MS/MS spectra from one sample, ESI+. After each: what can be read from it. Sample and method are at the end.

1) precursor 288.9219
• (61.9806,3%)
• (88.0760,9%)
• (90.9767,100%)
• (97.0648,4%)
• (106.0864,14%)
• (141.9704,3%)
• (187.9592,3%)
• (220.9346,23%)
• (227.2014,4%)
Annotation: Reads as inorganic or metal-containing ion. Eluted at 4.7 min.

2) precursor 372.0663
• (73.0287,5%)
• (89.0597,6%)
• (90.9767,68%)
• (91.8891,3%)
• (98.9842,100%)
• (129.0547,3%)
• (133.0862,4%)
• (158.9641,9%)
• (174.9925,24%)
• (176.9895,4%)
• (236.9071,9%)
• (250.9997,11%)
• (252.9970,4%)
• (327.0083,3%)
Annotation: Reads as inorganic or metal-containing ion. Eluted at 4.6 min.

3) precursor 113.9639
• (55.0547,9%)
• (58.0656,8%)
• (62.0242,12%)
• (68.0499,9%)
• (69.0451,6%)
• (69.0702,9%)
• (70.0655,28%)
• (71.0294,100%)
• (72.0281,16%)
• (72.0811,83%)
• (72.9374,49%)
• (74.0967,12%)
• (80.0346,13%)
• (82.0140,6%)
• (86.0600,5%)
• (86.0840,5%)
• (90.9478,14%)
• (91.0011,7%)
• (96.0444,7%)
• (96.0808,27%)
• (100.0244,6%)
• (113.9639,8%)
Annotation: No formula scored well. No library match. Eluted at 4.7 min.

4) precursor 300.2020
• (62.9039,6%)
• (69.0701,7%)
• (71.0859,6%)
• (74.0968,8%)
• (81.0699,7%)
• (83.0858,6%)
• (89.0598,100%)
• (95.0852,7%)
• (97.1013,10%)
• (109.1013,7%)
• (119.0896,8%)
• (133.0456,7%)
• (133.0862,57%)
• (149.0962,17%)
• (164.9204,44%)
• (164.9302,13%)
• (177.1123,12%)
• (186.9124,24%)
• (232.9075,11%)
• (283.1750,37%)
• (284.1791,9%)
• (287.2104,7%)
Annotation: [M+NH4]+ of C12H26O7; best candidate, uncertain: Hexaethylene glycol, OCCOCCOCCOCCOCCOCCO. Class: Organooxygen compounds. Eluted at 4.5 min.
Peak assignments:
283.1750 = C12H27O7+ loss of NH3
149.0962 = C10H13O+ loss of C2H17NO6
133.0862 = C6H13O3+ loss of C6H17NO4
109.1013 = C8H13+ loss of C4H17NO7
97.1013 = C7H13+
95.0852 = C7H11+
89.0598 = C4H9O2+
83.0858 = C6H11+
81.0699 = C6H9+
71.0859 = C5H11+
69.0701 = C5H9+
Structure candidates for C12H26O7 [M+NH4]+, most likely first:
0.64 Hexaethylene glycol, OCCOCCOCCOCCOCCOCCO
0.36 not listed

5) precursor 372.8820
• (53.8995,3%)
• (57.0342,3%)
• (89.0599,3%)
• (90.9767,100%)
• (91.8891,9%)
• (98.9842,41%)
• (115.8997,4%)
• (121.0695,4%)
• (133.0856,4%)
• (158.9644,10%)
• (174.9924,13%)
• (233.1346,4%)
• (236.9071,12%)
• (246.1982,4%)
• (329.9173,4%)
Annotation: Reads as inorganic or metal-containing ion. Eluted at 4.6 min.

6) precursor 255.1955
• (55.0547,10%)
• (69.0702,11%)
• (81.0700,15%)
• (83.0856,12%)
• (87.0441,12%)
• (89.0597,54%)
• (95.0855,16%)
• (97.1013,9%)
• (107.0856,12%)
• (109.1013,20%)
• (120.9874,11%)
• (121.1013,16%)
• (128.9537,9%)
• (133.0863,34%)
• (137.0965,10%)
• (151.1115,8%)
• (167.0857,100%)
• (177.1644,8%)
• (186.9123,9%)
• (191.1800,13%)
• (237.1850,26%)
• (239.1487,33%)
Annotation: Ion C15H27O3+, likely [M+H]+ of C15H26O3; structure open. Eluted at 4.5 min.
Peak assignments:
237.1850 = C15H25O2+ loss of H2O
191.1800 = C14H23+ loss of CH2O2 + H2O
177.1644 = C13H21+ loss of C2H6O3
151.1115 = C10H15O+ loss of C5H12O2
137.0965 = C9H13O+ loss of C6H14O2
121.1013 = C9H13+ loss of C6H14O3
109.1013 = C8H13+ loss of C7H14O3
107.0856 = C8H11+ loss of C7H16O3
97.1013 = C7H13+ loss of C8H14O3
95.0855 = C7H11+ loss of C8H16O3
87.0441 = C4H7O2+ loss of C11H20O
83.0856 = C6H11+ loss of C9H16O3
81.0700 = C6H9+ loss of C9H18O3
69.0702 = C5H9+ loss of C10H18O3
55.0547 = C4H7+

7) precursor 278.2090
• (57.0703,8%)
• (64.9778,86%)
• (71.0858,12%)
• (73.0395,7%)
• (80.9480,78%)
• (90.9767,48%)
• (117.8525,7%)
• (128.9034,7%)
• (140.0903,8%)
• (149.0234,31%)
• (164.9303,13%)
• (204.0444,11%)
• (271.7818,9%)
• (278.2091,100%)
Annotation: The ion is C15H29NNaO2+. Another ion of the same compound would help confirm this. Some main peaks are unassigned, so the spectrum may be mixed. Eluted at 4.7 min.

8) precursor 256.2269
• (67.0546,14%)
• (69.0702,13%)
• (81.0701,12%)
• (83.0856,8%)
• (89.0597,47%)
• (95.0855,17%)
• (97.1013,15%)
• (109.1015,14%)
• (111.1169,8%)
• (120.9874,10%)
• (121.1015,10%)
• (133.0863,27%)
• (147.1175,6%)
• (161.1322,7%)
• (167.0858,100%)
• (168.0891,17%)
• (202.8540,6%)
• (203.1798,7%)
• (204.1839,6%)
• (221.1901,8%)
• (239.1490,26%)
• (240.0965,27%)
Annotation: Ion formula probably C15H30NO2+. Some main peaks are unassigned, so the spectrum may be mixed. Eluted at 4.7 min.

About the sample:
Organism or sample type: Homo sapiens
Mass spectrometer: Q Exactive
Study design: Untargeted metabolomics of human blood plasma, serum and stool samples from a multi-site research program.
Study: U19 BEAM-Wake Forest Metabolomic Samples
